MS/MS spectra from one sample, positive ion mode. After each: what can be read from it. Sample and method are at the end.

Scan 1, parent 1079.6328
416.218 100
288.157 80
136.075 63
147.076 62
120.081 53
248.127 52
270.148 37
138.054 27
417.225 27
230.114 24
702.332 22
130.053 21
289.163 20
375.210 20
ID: Not annotated. Retention 3.8 min.

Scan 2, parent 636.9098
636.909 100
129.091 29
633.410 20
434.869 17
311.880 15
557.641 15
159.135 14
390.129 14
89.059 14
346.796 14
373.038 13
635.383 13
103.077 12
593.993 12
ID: Low-mass fragments fit 103.077 C5H11O2+, 89.059 C4H9O2+. Possible markers: 89.059 (polyethylene glycol unit). Retention 4.3 min.

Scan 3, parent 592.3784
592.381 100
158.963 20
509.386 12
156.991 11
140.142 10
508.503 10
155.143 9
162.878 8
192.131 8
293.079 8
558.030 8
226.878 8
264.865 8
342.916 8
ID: Low-mass fragments fit 140.142 C9H18N+. Retention 4.6 min.

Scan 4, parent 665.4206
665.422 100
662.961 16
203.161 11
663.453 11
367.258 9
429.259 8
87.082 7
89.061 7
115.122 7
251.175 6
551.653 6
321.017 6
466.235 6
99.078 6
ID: Low-mass fragments fit 115.122 C6H15N2+, 89.061 C4H9O2+. Possible markers: 89.061 (polyethylene glycol unit). Retention 4.7 min.

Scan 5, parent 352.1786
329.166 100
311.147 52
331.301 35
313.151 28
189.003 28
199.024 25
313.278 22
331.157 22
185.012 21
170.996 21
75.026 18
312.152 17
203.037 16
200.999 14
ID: Unknown. Retention 5.2 min.

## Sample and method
Species: Homo sapiens
Mass spectrometer: maXis
Preparation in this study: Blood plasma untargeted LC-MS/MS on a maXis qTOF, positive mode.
This injection: treatment: probe drugs (omeprazole, dextromethorphan, caffeine, midazolam); method: LC-MS/MS positive mode maXis; material: blood plasma; time: 000 min after dosing; clinical group: before antibiotics
Data set: INN - Drug Metabolism Blood
Keywords: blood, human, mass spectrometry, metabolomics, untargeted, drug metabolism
